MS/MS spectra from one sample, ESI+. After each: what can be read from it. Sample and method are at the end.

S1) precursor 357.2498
  357.2496 : 10000 <precursor>
  229.1548 : 2634 <C11H21N2O3+>
  142.0861 : 2512 <C7H12NO2+>
  124.0756 : 1981 <C7H10NO+>
  84.0811 : 1920 <C5H10N+>
  242.1500 : 1398 <C11H20N3O3+>
  70.0657 : 1038 <C4H8N+>
  168.0894 : 811 <C8H12N2O2+•>
  179.1180 : 809 <C10H15N2O+>
  152.0705 : 750 <C8H10NO2+>
  207.1128 : 707
  173.1284 : 681 <C8H17N2O2+>
  224.1401 : 589 <C11H18N3O2+>
  170.0815 : 477 <C8H12NO3+>
Annotation: Best ion formula, uncertain: C17H33N4O4+. This spectrum alone may not be enough to confirm it. Retention 0.2 min.

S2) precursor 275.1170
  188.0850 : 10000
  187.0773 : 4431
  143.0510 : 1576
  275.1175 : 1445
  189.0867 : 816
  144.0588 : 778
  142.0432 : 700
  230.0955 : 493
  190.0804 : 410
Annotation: Ranked ion formulas (unconfirmed): C10H19N4O3S+ (score 0.51, explains 81%). If right, neutral C10H18N4O3S, [M+H]+. Assuming C10H19N4O3S+: peaks explained: 230.0955 C9H16N3O2S+, 188.0850 C7H14N3OS+, 144.0588 C5H10N3S+, 142.0432 C5H8N3S+. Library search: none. Retention 0.2 min.

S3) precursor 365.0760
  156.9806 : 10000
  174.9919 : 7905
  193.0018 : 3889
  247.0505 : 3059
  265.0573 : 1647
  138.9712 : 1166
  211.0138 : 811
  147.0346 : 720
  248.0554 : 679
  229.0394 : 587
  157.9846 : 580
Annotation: Reads as metal adduct ion. Retention 0.5 min.

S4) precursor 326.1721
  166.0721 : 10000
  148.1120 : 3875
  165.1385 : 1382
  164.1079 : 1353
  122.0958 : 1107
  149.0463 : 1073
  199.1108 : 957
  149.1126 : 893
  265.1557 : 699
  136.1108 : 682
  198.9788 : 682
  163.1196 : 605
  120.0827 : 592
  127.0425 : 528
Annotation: Fragments with one fitting formula: 166.0721 C6H8N5O+, 165.1385 C10H17N2+, 149.0463 C6H5N4O+, 148.1120 C10H14N+. No confident formula. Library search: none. Retention 0.5 min.

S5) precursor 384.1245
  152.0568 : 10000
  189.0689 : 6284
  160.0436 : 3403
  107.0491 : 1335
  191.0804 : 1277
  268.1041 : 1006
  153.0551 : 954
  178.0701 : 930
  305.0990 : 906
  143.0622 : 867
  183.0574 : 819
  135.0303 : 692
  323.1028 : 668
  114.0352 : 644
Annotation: Fragments with one fitting formula: 153.0551 C8H9O3+, 135.0303 C5H3N4O+, 107.0491 C7H7O+. No confident formula. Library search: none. Retention 0.7 min.

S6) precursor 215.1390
  116.0699 : 10000 <C5H10NO2+ (C5H9NO lost)>
  70.0662 : 3459
  72.0807 : 2393 <C4H10N+>
  117.0729 : 712
  91.0504 : 455 <C2H7N2O2+>
Annotation: [M+H]+ of C10H18N2O3; probably Valylproline, CC(C)C(N)C(=O)N1CCCC1C(=O)O or a near isomer. Class: Carboxylic acids and derivatives. Retention 0.8 min.
Ranked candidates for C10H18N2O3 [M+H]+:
- Valylproline, CC(C)C(N)C(=O)N1CCCC1C(=O)O: 76%
- something else: 24%

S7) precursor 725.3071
  563.2559 : 10000 <C23H39N4O12+>
  231.1340 : 9429 <C10H19N2O4+>
  173.0920 : 7568 <C7H13N2O3+>
  333.1286 : 4373
  476.2258 : 4104 <C22H36O11+•>
  431.2125 : 2354
  564.2593 : 2252
  344.1822 : 2198 <C15H26N3O6+>
  215.1024 : 1713 <C9H15N2O4+>
  477.2262 : 1403
  725.3077 : 1353 <precursor>
  174.0954 : 1033
  605.2628 : 1011
  201.0869 : 924 <C8H13N2O4+>
Annotation: Best ion formula, uncertain: C29H49N4O17+. Retention 0.8 min.

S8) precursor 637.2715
  377.1557 : 10000 <C15H25N2O9+>
  245.1141 : 9312 <C10H17N2O5+>
  233.1290 : 8677 <C13H17N2O2+>
  261.1242 : 6187 <C14H17N2O3+>
  342.1661 : 5649 <C15H24N3O6+>
  474.2093 : 4668 <C20H32N3O10+>
  136.0757 : 4585 <C8H10NO+>
  505.2262 : 3298 <C21H35N3O11+•>
  637.2665 : 2678 <precursor>
  378.1571 : 1498
  547.2347 : 1433
  506.2315 : 1106
  70.0659 : 1069 <C4H8N+>
  287.1259 : 1028 <C15H17N3O3+•>
Annotation: C29H41N4O12+; most likely C29H40N4O12 as [M+H]+. No structure assigned. Class: Carboxylic acids and derivatives. Retention 0.8 min.

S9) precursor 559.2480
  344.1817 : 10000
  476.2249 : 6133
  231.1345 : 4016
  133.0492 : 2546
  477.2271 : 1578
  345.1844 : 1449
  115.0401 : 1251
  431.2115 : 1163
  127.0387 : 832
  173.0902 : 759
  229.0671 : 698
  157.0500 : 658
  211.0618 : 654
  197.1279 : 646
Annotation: Fragments with one fitting formula: 157.0500 C7H9O4+, 127.0387 C6H7O3+. No confident formula. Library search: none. Retention 1.0 min.

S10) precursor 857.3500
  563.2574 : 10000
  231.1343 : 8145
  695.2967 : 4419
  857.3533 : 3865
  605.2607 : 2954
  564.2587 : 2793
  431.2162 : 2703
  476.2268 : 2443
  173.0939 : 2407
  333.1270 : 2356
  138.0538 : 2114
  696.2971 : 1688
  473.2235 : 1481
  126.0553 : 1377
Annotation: Neutral losses: C6H10O5 to 695.2967. Fragments with one fitting formula: 126.0553 C6H8NO2+. No confident formula. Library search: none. Retention 1.1 min.

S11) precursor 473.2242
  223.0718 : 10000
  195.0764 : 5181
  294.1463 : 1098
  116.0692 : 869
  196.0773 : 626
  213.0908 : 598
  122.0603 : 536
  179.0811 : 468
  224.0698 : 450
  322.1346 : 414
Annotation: Fragments with one fitting formula: 122.0603 C7H8NO+. Ranked ion formulas (unconfirmed): C20H33N4O9+ (score 0.12, explains 88%). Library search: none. Retention 1.8 min.

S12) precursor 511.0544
  255.0660 : 10000 <C15H11O4+>
  271.0599 : 6934 <C15H11O5+>
  335.0225 : 3230 <C15H11O7S+>
  351.0184 : 1780 <C11H11O13+>
  256.0678 : 1310
  173.0937 : 1160
  231.1352 : 1070
  136.0790 : 1055
  167.0839 : 690
  86.0588 : 640
  203.1081 : 630
  198.0903 : 595
  265.1308 : 585
  116.0720 : 580
Annotation: C21H19O13S+; most likely C21H18O13S as [M+H]+. No structure assigned. Retention 2.9 min.
Ranked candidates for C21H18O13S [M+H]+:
- Daidzein 7-glucuronide-4'-sulfate, O=C(O)C1OC(Oc2ccc3c(=O)c(-c4ccc(OS(=O)(=O)O)cc4)coc3c2)C(O)C(O)C1O: 34%
- Daidzein 4'-glucuronide-7-sulfate, O=C(O)C1OC(Oc2ccc(-c3coc4cc(OS(=O)(=O)O)ccc4c3=O)cc2)C(O)C(O)C1O: 19%
- something else: 47%

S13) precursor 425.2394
  213.1237 : 10000 <C10H17N2O3+>
  116.0697 : 5059
  129.1023 : 4604 <C6H13N2O+>
  157.0980 : 3958 <C7H13N2O2+>
  214.1239 : 2395
  72.0817 : 1769 <C4H10N+>
  70.0655 : 1676 <C4H8N+>
  285.1953 : 1655 <C18H25N2O+>
  302.0982 : 1102
  143.1168 : 1030
  86.0957 : 719 <C5H12N+>
  183.1529 : 704
  110.0681 : 667
  136.0757 : 631 <C8H10NO+>
Annotation: Best ion formula, uncertain: C20H33N4O6+. Retention 2.9 min.

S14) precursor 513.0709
  271.0606 : 10000 <C15H11O5+>
  272.0639 : 1996
  351.0179 : 1985 <C15H11O8S+>
Annotation: Best ion formula, uncertain: C21H21O13S+. Retention 3.3 min.
Ranked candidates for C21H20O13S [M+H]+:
- O=c1c(-c2ccc(OS(=O)(=O)O)cc2)coc2cc(OC3OC(CO)C(O)C(O)C3O)cc(O)c12 (in silico): 7%
- O=c1cc(-c2ccc(OC3OC(CO)C(O)C(O)C3O)cc2)oc2cc(OS(=O)(=O)O)cc(O)c12 (in silico): 5%
- something else: 88%

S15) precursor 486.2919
  203.1026 : 10000 <C8H15N2O4+>
  86.0969 : 2101 <C5H12N+>
  70.0659 : 1414 <C4H8N+>
  204.1044 : 1027
  129.1035 : 922
  171.1130 : 792 <C8H15N2O2+>
  120.0802 : 729 <C8H10N+>
  143.1193 : 694
  116.0718 : 631
  199.1805 : 631 <C11H23N2O+>
  147.0762 : 540 <C5H11N2O3+>
  173.0924 : 540 <C7H13N2O3+>
  151.0408 : 428
  102.0555 : 414 <C4H8NO2+>
Annotation: C22H40N5O7+; most likely C22H39N5O7 as [M+H]+. No structure assigned. This scan alone may not settle the call. Retention 3.3 min.
Ranked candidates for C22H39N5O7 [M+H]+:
- CC(NC(=O)C1CCCN1C(=O)C(NC(=O)C(NC(=O)C(N)C(C)C)C(C)C)C(C)O)C(=O)O (in silico): 13%
- something else: 87%

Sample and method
Organism or sample type: Acinonyx jubatus
MS platform: maXis
Study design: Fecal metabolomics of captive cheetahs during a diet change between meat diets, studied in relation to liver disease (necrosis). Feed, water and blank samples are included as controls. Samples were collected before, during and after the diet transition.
Run details: material: feces; treatment: original diet (Special Beef); health: healthy; method: C18 positive ESI maXis
Study: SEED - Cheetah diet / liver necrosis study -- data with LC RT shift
